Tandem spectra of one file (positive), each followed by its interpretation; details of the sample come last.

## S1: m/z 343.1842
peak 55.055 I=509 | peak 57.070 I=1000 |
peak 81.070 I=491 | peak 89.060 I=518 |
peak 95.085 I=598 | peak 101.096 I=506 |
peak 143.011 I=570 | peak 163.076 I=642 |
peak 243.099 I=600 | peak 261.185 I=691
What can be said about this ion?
Fragments with one fitting formula: 95.085 C7H11+, 89.060 C4H9O2+, 57.070 C4H9+. Often a marker: 89.060 (polyethylene glycol unit); isomers are possible. No confident formula. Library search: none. It comes off at 4.1 min.

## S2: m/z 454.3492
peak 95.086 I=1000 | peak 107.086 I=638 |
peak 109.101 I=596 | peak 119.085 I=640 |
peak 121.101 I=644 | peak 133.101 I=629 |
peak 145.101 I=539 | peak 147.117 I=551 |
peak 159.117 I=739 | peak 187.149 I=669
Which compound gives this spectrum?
Best ion formula, uncertain: C26H48NO5+. It comes off at 4.3 min.
Chance of each structure for C26H44O5 [M+NH4]+: CCC1C(O)C2C3CCC(C(C)CCC(=O)O)C3(C)CC(O)C2C2(C)CCC(O)CC12 9% | CCOC(=O)CCC(C)C1CCC2C3C(O)C(O)C4CC(O)CCC4(C)C3CCC12C 7% | other 84%

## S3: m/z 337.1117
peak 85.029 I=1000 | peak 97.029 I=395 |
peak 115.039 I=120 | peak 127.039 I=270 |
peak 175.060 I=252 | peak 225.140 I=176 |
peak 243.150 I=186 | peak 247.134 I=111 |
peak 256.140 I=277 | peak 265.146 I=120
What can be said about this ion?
Fragments with one fitting formula: 115.039 C5H7O3+, 85.029 C4H5O2+. No confident formula. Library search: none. It comes off at 4.4 min.

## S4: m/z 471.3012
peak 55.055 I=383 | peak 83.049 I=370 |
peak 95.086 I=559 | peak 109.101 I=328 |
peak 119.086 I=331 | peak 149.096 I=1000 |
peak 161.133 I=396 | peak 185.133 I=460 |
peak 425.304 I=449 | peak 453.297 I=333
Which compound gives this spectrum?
Fragments with one fitting formula: 161.133 C12H17+, 149.096 C10H13O+, 95.086 C7H11+. Ranked ion formulas (unconfirmed): C31H39N2O2+ (score 0.15, explains 90%). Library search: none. It comes off at 4.9 min.

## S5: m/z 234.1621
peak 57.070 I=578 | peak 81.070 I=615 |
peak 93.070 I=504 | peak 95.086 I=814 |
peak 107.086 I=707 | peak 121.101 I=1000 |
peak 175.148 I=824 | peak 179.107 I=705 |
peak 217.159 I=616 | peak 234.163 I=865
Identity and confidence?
Fragments with one fitting formula: 121.101 C9H13+, 107.086 C8H11+, 95.086 C7H11+. No confident formula. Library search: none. It comes off at 4.9 min.

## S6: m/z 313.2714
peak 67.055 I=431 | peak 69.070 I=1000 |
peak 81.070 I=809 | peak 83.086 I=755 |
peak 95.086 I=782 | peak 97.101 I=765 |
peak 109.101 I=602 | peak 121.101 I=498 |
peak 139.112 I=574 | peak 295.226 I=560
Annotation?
A weak lead: FA 18:1;O methyl ester, C19H36O3, [M+H]+. It comes off at 5.1 min.

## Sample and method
Species: Mus musculus
Acquired on: Q Exactive
Strain: C57BL/6N
Material: feces
Method: C18 UHPLC, Q Exactive, positive mode
Dataset: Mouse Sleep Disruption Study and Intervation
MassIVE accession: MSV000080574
